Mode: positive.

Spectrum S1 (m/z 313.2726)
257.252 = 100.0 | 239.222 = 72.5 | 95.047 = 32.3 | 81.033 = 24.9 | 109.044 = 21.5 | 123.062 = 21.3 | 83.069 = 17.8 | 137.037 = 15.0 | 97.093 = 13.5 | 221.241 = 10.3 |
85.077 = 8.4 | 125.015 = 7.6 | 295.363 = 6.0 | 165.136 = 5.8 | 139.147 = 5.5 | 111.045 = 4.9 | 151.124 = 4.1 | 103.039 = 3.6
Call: The ion is C19H37O3+. This scan alone may not settle the call. Some main peaks are unassigned, so the spectrum may be mixed. Eluted at 3781 s.

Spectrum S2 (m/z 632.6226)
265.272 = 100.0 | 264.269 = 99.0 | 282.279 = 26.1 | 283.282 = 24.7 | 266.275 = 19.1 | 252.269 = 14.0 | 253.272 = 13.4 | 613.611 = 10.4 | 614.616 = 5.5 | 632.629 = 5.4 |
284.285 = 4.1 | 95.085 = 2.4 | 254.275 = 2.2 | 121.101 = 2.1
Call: Best ion formula, uncertain: C42H80NO2+. The selected precursor is its M+2 isotope peak. Eluted at 3818 s.

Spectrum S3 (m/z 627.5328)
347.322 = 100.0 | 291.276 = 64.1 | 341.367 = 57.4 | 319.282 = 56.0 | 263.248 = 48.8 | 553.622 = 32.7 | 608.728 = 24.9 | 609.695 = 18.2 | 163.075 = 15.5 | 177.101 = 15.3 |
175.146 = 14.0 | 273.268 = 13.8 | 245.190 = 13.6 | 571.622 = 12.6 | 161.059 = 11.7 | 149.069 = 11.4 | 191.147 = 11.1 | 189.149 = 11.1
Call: The ion is C41H71O4+. This scan alone may not settle the call. Some main peaks are unassigned, so the spectrum may be mixed. Eluted at 3914 s.

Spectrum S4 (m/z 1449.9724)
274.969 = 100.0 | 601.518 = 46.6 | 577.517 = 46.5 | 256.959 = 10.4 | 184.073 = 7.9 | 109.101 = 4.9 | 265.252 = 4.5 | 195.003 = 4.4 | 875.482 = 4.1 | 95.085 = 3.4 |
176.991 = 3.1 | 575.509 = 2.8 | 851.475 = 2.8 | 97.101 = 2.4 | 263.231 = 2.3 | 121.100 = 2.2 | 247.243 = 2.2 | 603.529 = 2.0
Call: Best ion formula, uncertain: C79H144NaO17P2+. Estimated probability 0.64. Eluted at 4019 s.
Assigned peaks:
109.101: C8H13+
195.003: C3H9NaO6P+
256.959: C3H8NaO8P2+
265.252: C18H33O+
274.969: C3H10NaO9P2+

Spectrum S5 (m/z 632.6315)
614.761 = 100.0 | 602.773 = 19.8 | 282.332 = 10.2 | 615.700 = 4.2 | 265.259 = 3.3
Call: The ion is C42H82NO2+. This scan alone may not settle the call. Some main peaks are unassigned, so the spectrum may be mixed. Eluted at 3923 s.

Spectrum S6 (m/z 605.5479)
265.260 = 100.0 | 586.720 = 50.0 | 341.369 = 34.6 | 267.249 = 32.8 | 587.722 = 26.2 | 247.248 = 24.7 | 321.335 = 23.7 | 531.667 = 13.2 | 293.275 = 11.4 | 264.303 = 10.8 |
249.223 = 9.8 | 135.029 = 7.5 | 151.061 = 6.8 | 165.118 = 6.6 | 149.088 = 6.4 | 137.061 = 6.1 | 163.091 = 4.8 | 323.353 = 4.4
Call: Best ion formula, uncertain: C39H73O4+. Some main peaks are unassigned, so the spectrum may be mixed. Eluted at 3800 s.

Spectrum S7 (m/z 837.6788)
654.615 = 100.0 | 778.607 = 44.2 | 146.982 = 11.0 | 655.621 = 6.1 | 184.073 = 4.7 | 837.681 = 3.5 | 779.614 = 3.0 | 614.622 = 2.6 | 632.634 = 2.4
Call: Likely the lipid SM 42:1;O2 (C47H95N2O6P, [M+Na]+). Estimated probability 0.81. Eluted at 3992 s.
Assigned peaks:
146.982: C2H5NaO4P+
778.607: C44H86NNaO6P+ (C3H9N lost)
837.681: precursor

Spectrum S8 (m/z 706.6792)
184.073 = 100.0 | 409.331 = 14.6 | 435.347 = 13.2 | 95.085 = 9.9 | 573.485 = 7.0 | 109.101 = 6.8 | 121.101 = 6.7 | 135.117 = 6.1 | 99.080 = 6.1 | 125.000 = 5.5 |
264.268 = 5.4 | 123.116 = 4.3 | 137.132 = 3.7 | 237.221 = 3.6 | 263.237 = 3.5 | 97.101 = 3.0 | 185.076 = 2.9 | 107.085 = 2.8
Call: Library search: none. No formula scored well. By mass alone: 135.117 C10H15+, 121.101 C9H13+, 109.101 C8H13+, 95.085 C7H11+. Eluted at 3817 s.

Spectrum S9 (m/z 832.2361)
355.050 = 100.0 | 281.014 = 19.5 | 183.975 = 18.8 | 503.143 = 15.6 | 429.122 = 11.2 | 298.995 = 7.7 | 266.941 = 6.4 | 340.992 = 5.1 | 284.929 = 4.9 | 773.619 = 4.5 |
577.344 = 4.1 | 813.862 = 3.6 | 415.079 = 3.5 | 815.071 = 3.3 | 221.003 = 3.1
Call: Reads as siloxane background ion. This scan alone may not settle the call. Estimated probability 0.93. Eluted at 3908 s.

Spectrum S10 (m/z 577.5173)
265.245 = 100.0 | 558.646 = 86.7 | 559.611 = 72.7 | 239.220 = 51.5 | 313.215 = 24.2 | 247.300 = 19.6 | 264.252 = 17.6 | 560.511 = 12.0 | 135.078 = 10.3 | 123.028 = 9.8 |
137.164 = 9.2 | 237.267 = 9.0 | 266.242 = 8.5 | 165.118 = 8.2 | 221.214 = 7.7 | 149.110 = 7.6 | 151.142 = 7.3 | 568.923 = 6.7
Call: The ion is C37H69O4+. This scan alone may not settle the call. Some main peaks are unassigned, so the spectrum may be mixed. Eluted at 3903 s.

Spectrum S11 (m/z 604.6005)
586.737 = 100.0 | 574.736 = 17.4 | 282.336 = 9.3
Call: Reads as inorganic or metal-containing ion. Estimated probability 0.65. Eluted at 3816 s.

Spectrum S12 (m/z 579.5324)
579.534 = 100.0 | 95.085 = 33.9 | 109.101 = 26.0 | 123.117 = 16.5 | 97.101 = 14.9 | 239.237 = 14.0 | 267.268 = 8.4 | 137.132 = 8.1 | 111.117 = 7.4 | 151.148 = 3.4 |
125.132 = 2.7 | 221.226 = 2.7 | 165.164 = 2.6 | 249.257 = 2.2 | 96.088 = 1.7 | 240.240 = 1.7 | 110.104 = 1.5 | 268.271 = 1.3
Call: Best ion formula, uncertain: C37H71O4+. Eluted at 3788 s.
Assigned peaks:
95.085: C7H11+
97.101: C7H13+
109.101: C8H13+
111.117: C8H15+
123.117: C9H15+
125.132: C9H17+
137.132: C10H17+
151.148: C11H19+
165.164: C12H21+
221.226: C16H29+
239.237: C16H31O+
249.257: C18H33+
267.268: C18H35O+
579.534: precursor

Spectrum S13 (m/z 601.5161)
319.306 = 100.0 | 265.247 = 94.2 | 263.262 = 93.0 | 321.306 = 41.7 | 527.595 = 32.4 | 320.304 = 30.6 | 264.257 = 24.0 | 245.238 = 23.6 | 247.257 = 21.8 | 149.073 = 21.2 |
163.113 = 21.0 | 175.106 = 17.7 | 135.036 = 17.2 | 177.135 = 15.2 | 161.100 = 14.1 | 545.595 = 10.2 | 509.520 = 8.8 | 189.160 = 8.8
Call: The ion is C39H69O4+. This scan alone may not settle the call. Some main peaks are unassigned, so the spectrum may be mixed. Eluted at 3895 s.

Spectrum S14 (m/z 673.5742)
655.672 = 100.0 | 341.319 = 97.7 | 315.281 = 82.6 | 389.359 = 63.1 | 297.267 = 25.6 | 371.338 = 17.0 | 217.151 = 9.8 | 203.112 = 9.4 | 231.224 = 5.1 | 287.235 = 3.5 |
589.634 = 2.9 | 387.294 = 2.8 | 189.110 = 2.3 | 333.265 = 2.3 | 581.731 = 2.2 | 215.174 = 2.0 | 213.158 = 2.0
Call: The ion is C43H77O5+. This scan alone may not settle the call. Some main peaks are unassigned, so the spectrum may be mixed. Eluted at 3792 s.

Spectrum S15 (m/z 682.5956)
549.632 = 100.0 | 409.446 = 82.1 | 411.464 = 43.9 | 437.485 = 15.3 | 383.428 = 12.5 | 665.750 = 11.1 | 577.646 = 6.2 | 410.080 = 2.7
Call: The ion is C41H80NO6+. This scan alone may not settle the call. Eluted at 3888 s.

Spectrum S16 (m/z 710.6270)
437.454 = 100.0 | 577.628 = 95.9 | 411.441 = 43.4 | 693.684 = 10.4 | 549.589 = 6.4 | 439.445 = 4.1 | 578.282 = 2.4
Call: The ion is C43H84NO6+. This scan alone may not settle the call. Estimated probability 0.98. Eluted at 3977 s.
Assigned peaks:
577.628: C40H81O+

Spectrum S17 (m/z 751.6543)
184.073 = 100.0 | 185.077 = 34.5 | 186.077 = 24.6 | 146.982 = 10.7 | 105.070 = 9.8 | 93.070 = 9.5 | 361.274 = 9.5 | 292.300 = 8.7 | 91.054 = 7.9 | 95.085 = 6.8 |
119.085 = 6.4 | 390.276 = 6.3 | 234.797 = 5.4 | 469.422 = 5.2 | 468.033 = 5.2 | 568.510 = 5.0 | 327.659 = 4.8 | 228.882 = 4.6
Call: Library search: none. No formula scored well. By mass alone: 119.085 C9H11+, 105.070 C8H9+, 95.085 C7H11+, 93.070 C7H9+, 91.054 C7H7+. Eluted at 3979 s.

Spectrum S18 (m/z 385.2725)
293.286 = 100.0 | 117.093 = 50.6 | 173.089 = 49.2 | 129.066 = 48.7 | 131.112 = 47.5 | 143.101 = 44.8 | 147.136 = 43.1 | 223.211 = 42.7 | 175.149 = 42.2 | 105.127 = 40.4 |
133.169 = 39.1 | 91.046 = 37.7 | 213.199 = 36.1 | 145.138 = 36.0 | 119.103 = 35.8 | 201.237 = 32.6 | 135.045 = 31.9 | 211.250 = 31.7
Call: Best ion formula, uncertain: C25H37O3+. Some main peaks are unassigned, so the spectrum may be mixed. Eluted at 3785 s.

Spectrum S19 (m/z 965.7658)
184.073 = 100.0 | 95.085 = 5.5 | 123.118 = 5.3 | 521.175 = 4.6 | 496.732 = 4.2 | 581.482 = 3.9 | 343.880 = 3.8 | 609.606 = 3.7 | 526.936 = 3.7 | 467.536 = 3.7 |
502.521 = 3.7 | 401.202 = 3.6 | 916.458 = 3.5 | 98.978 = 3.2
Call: Likely the lipid PC 48:5 (C56H102NO8P, [M+NH4]+). Estimated probability 0.76. Eluted at 4036 s.
Assigned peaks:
95.085: C7H11+
184.073: C5H15NO4P+

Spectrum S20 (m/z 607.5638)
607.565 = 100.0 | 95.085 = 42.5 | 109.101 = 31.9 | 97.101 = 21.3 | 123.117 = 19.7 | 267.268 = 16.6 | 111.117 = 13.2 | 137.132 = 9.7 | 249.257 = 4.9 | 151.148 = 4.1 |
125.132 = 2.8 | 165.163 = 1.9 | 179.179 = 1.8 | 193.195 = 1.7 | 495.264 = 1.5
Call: The ion is C39H75O4+. Estimated probability 1.00. Eluted at 3905 s.
Assigned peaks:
95.085: C7H11+
97.101: C7H13+
109.101: C8H13+
111.117: C8H15+
123.117: C9H15+
125.132: C9H17+
137.132: C10H17+
151.148: C11H19+
165.163: C12H21+
179.179: C13H23+
193.195: C14H25+
249.257: C18H33+
267.268: C18H35O+
607.565: precursor

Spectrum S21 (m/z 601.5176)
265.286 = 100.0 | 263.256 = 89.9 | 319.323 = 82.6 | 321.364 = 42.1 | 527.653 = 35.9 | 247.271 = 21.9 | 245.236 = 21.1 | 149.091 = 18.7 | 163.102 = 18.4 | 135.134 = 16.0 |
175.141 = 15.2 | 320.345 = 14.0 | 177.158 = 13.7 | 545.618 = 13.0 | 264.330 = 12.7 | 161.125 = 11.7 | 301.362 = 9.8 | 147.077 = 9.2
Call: Best ion formula, uncertain: C39H69O4+. This scan alone may not settle the call. Some main peaks are unassigned, so the spectrum may be mixed. Eluted at 3957 s.

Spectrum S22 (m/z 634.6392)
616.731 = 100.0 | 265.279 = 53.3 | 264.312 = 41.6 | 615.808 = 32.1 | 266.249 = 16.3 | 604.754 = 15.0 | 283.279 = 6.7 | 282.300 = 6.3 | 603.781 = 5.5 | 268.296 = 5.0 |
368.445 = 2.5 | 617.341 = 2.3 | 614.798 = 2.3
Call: Best ion formula, uncertain: C42H82NO2+. The selected precursor is its M+2 isotope peak. Eluted at 3927 s.

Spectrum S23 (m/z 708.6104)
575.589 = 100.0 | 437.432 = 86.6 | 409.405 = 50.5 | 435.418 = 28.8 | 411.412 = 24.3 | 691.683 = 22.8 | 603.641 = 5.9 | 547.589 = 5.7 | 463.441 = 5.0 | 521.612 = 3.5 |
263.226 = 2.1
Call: The ion is C43H82NO6+. This scan alone may not settle the call. Eluted at 3900 s.

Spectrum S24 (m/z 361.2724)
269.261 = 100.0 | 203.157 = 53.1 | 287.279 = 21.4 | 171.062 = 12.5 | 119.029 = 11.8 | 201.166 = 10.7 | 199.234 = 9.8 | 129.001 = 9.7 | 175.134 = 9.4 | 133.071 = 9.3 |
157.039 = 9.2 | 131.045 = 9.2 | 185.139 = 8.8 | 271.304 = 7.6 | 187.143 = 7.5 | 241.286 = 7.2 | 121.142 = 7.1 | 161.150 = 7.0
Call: Best ion formula, uncertain: C23H37O3+. Some main peaks are unassigned, so the spectrum may be mixed. Eluted at 3812 s.

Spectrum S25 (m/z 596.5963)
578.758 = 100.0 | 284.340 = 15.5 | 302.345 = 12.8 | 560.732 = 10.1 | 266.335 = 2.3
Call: Best ion formula, uncertain: C38H78NO3+. Some main peaks are unassigned, so the spectrum may be mixed. Eluted at 3773 s.

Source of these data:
Organism: Papio anubis
MS platform: LTQ Orbitrap Velos (Thermo Scientific)
Preparation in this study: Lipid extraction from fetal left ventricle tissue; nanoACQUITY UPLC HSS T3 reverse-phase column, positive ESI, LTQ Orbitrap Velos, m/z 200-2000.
Material: fetal cardiac tissue
Dataset: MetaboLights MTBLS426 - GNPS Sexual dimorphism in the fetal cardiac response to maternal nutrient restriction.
Tags: Papio anubis
Accession: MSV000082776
